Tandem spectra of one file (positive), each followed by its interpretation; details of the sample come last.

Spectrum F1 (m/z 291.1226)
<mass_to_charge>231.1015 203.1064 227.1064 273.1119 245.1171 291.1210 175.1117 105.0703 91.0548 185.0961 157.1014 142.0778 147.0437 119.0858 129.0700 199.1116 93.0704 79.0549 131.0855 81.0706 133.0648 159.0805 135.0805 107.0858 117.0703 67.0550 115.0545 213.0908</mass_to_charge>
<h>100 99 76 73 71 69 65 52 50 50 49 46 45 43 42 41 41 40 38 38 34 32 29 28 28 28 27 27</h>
Mass differences fit H2O to 273.1119, CH2O2 to 245.1171, C2H4O2 to 231.1015, CH2O2 + H2O to 227.1064. Small ions: 157.1014 C12H13+, 135.0805 C9H11O+, 131.0855 C10H11+, 129.0700 C10H9+, 119.0858 C9H11+, 117.0703 C9H9+, 115.0545 C9H7+, 107.0858 C8H11+, 105.0703 C8H9+, 93.0704 C7H9+, 91.0548 C7H7+, 79.0549 C6H7+. No confident formula. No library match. Energy setting: 27.5.

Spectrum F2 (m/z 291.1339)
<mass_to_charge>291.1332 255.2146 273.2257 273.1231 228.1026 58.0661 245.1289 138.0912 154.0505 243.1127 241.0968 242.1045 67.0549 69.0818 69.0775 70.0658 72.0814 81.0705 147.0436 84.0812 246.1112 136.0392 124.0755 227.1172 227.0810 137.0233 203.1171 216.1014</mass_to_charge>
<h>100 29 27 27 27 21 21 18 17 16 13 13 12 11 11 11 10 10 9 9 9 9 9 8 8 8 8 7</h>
Likely formula C15H18N2O4 ([M+H]+, ion C15H19N2O4+). Confidence 0.80. Energy setting: 27.5.
Assigned peaks: 58.0661 = C3H8N+; 67.0549 = C5H7+; 70.0658 = C4H8N+; 72.0814 = C4H10N+; 81.0705 = C6H9+; 84.0812 = C5H10N+; 124.0755 = C7H10NO+; 136.0392 = C7H6NO2+; 137.0233 = C7H5O3+; 138.0912 = C8H12NO+; 147.0436 = C9H7O2+; 154.0505 = C7H8NO3+; 216.1014 = C13H14NO2+; 228.1026 = C14H14NO2+; 241.0968 = C14H13N2O2+; 243.1127 = C14H15N2O2+; 245.1289 = C14H17N2O2+; 273.1231 = C15H17N2O3+; 291.1332 = precursor

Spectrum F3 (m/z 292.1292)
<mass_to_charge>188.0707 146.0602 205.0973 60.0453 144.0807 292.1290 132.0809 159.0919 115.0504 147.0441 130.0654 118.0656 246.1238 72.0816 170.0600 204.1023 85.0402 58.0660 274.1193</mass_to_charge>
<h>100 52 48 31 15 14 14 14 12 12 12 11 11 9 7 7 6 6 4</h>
[M+H]+ of C14H17N3O4; probably NC(CO)C(=O)NC(Cc1c[nH]c2ccccc12)C(=O)O or a near isomer. Confidence 0.73. Energy setting: 27.5.
Candidates for C14H17N3O4 [M+H]+, with the chance of each: NC(CO)C(=O)NC(Cc1c[nH]c2ccccc12)C(=O)O: 0.73; other: 0.27
Assigned peaks: 58.0660 = C3H8N+; 60.0453 = C2H6NO+; 72.0816 = C4H10N+; 85.0402 = C3H5N2O+; 115.0504 = C4H7N2O2+; 118.0656 = C8H8N+; 130.0654 = C9H8N+; 132.0809 = C9H10N+; 144.0807 = C10H10N+; 146.0602 = C9H8NO+; 147.0441 = C9H7O2+; 159.0919 = C10H11N2+; 170.0600 = C11H8NO+; 188.0707 = C11H10NO2+; 204.1023 = C12H14NO2+; 205.0973 = C11H13N2O2+; 246.1238 = C13H16N3O2+; 274.1193 = C14H16N3O3+; 292.1290 = precursor

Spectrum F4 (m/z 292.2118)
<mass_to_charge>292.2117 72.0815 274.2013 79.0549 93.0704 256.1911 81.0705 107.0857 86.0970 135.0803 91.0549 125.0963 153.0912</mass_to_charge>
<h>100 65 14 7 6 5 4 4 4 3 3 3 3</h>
Likely formula C14H29NO5 ([M+H]+, ion C14H30NO5+). Confidence 0.81. Energy setting: 27.5.
Assigned peaks: 72.0815 = C4H10N+; 79.0549 = C6H7+; 81.0705 = C6H9+; 86.0970 = C5H12N+; 91.0549 = C7H7+; 93.0704 = C7H9+; 107.0857 = C8H11+; 125.0963 = C8H13O+; 135.0803 = C9H11O+; 153.0912 = C9H13O2+; 256.1911 = C14H26NO3+; 274.2013 = C14H28NO4+; 292.2117 = precursor

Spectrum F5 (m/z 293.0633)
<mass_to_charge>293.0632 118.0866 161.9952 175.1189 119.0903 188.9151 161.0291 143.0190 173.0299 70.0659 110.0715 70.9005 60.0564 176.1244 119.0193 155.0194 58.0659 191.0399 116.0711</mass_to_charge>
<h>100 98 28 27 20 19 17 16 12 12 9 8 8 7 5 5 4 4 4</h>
Small ions: 118.0866 C5H12NO2+, 110.0715 C5H8N3+. No confident formula. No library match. Energy setting: 27.5.

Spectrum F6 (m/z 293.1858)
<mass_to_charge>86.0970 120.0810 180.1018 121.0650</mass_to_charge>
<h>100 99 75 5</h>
[M+H]+ of C16H24N2O3; probably COC(=O)C(Cc1ccccc1)NC(=O)C(N)CC(C)C or a near isomer. Confidence 0.70. Energy setting: 27.5.
Candidates for C16H24N2O3 [M+H]+, with the chance of each: COC(=O)C(Cc1ccccc1)NC(=O)C(N)CC(C)C: 0.70; other: 0.30
Assigned peaks: 86.0970 = C5H12N+; 120.0810 = C8H10N+; 121.0650 = C8H9O+; 180.1018 = C10H14NO2+

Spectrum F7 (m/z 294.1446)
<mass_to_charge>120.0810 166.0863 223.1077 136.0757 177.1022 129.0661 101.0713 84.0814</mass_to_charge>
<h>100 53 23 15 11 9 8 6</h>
[M+H]+ of C14H19N3O4; probably Ala-Gly-Phe, CC(N)C(=O)NCC(=O)NC(Cc1ccccc1)C(=O)O or a near isomer. Confidence 0.75. Energy setting: 27.5.
Candidates for C14H19N3O4 [M+H]+, with the chance of each: Ala-Gly-Phe, CC(N)C(=O)NCC(=O)NC(Cc1ccccc1)C(=O)O: 0.75; other: 0.25
Assigned peaks: 84.0814 = C5H10N+; 101.0713 = C4H9N2O+; 120.0810 = C8H10N+; 129.0661 = C5H9N2O2+; 136.0757 = C8H10NO+; 166.0863 = C9H12NO2+; 177.1022 = C10H13N2O+; 223.1077 = C11H15N2O3+

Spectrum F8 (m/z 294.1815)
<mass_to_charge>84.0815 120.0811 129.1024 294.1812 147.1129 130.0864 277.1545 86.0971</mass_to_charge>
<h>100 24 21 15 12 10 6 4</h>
Tentatively Lysylphenylalanine, NCCCCC(N)C(=O)NC(Cc1ccccc1)C(=O)O or a related isomer (C15H23N3O3, [M+H]+). Likely class: Carboxylic acids and derivatives. Confidence 0.58. Energy setting: 27.5.
Candidates for C15H23N3O3 [M+H]+, with the chance of each: Lysylphenylalanine, NCCCCC(N)C(=O)NC(Cc1ccccc1)C(=O)O: 0.58; phenylalanyllysine, NCCCCC(NC(=O)C(N)Cc1ccccc1)C(=O)O: 0.06; other: 0.36
Assigned peaks: 84.0815 = C5H10N+; 86.0971 = C5H12N+; 120.0811 = C8H10N+; 129.1024 = C6H13N2O+; 130.0864 = C6H12NO2+; 147.1129 = C6H15N2O2+; 277.1545 = C15H21N2O3+; 294.1812 = precursor

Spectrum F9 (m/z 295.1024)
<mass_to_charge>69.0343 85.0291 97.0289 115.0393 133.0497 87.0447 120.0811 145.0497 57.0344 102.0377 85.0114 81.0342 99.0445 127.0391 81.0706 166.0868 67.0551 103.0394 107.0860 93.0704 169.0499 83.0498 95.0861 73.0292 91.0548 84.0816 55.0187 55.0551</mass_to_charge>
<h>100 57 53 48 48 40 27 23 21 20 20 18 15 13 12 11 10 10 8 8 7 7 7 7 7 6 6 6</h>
Mass differences fit C6H10O5 to 133.0497, C6H12O6 to 115.0393. Small ions: 166.0868 C9H12NO2+, 145.0497 C6H9O4+, 133.0497 C5H9O4+, 127.0391 C6H7O3+, 115.0393 C5H7O3+, 99.0445 C5H7O2+, 97.0289 C5H5O2+, 95.0861 C7H11+, 93.0704 C7H9+, 91.0548 C7H7+, 87.0447 C4H7O2+, 85.0291 C4H5O2+, 83.0498 C5H7O+. No confident formula. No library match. Energy setting: 27.5.

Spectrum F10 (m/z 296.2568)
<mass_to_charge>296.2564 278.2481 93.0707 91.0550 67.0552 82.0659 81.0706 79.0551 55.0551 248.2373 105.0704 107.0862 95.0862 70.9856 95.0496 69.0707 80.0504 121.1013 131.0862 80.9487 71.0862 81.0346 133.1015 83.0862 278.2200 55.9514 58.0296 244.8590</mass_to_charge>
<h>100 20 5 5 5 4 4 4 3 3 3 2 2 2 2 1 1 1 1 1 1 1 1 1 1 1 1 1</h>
Small ions: 121.1013 C9H13+, 95.0862 C7H11+, 95.0496 C6H7O+, 83.0862 C6H11+, 71.0862 C5H11+. No confident formula. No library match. Energy setting: 27.5.

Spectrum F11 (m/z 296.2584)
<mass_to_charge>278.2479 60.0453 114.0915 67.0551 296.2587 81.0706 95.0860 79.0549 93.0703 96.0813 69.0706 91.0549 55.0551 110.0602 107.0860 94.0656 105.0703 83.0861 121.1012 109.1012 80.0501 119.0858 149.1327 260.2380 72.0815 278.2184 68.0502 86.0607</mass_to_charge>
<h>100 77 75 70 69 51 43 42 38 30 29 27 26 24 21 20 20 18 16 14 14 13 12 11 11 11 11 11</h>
Best ion formula, uncertain: C18H34NO2+. The call may need more than this one scan. Confidence 0.56. Energy setting: 27.5.
Assigned peaks: 55.0551 = C4H7+; 60.0453 = C2H6NO+; 67.0551 = C5H7+; 68.0502 = C4H6N+; 69.0706 = C5H9+; 72.0815 = C4H10N+; 79.0549 = C6H7+; 80.0501 = C5H6N+; 81.0706 = C6H9+; 83.0861 = C6H11+; 86.0607 = C4H8NO+; 91.0549 = C7H7+; 93.0703 = C7H9+; 94.0656 = C6H8N+; 95.0860 = C7H11+; 96.0813 = C6H10N+; 105.0703 = C8H9+; 107.0860 = C8H11+; 109.1012 = C8H13+; 110.0602 = C6H8NO+; 114.0915 = C6H12NO+; 119.0858 = C9H11+; 121.1012 = C9H13+; 149.1327 = C11H17+; 260.2380 = C18H30N+; 278.2479 = C18H32NO+; 296.2587 = precursor

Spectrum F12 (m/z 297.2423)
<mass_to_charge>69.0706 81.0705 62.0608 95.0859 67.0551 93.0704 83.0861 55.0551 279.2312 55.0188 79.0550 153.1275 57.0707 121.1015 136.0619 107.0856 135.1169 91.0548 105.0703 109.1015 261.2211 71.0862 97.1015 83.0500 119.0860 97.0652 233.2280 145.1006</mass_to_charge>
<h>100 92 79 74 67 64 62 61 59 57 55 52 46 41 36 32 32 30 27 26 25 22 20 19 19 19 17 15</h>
A weak lead: FA 18:1;O2, C18H34O4, [M+H-H2O]+. Confidence 0.50. Energy setting: 27.5.
Assigned peaks: 55.0188 = C3H3O+; 55.0551 = C4H7+; 57.0707 = C4H9+; 67.0551 = C5H7+; 69.0706 = C5H9+; 71.0862 = C5H11+; 79.0550 = C6H7+; 81.0705 = C6H9+; 83.0500 = C5H7O+; 83.0861 = C6H11+; 91.0548 = C7H7+; 93.0704 = C7H9+; 95.0859 = C7H11+; 97.0652 = C6H9O+; 97.1015 = C7H13+; 105.0703 = C8H9+; 107.0856 = C8H11+; 109.1015 = C8H13+; 119.0860 = C9H11+; 121.1015 = C9H13+; 135.1169 = C10H15+; 145.1006 = C11H13+; 153.1275 = C10H17O+; 261.2211 = C18H29O+

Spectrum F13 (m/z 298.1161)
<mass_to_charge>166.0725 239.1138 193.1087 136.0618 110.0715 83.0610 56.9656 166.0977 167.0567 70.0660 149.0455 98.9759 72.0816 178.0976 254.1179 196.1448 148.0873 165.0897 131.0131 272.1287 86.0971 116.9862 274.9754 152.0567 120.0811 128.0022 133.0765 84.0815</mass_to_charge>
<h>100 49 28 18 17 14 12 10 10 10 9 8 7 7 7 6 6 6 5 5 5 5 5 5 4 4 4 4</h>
Small ions: 167.0567 C6H7N4O2+, 166.0977 C8H12N3O+, 166.0725 C6H8N5O+, 148.0873 C8H10N3+, 136.0618 C5H6N5+, 110.0715 C5H8N3+, 83.0610 C4H7N2+. No confident formula. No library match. Energy setting: 27.5.

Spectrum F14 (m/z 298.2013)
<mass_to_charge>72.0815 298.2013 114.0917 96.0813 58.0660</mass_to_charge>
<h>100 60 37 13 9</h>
Likely formula C16H27NO4 ([M+H]+, ion C16H28NO4+). Confidence 0.70. Energy setting: 27.5.
Assigned peaks: 58.0660 = C3H8N+; 72.0815 = C4H10N+; 96.0813 = C6H10N+; 114.0917 = C6H12NO+; 298.2013 = precursor

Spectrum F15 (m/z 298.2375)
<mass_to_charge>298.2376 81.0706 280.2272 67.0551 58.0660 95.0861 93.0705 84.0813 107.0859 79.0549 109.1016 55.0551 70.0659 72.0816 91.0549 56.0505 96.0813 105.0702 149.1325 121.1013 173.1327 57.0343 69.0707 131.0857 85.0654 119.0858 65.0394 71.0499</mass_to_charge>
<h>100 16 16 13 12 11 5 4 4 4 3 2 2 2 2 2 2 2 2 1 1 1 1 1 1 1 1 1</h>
Likely formula C17H31NO3 ([M+H]+, ion C17H32NO3+). Confidence 0.73. Energy setting: 27.5.
Assigned peaks: 55.0551 = C4H7+; 56.0505 = C3H6N+; 57.0343 = C3H5O+; 58.0660 = C3H8N+; 65.0394 = C5H5+; 67.0551 = C5H7+; 69.0707 = C5H9+; 70.0659 = C4H8N+; 71.0499 = C4H7O+; 72.0816 = C4H10N+; 79.0549 = C6H7+; 81.0706 = C6H9+; 84.0813 = C5H10N+; 85.0654 = C5H9O+; 91.0549 = C7H7+; 93.0705 = C7H9+; 95.0861 = C7H11+; 96.0813 = C6H10N+; 105.0702 = C8H9+; 107.0859 = C8H11+; 109.1016 = C8H13+; 119.0858 = C9H11+; 121.1013 = C9H13+; 131.0857 = C10H11+; 149.1325 = C11H17+; 280.2272 = C17H30NO2+; 298.2376 = precursor
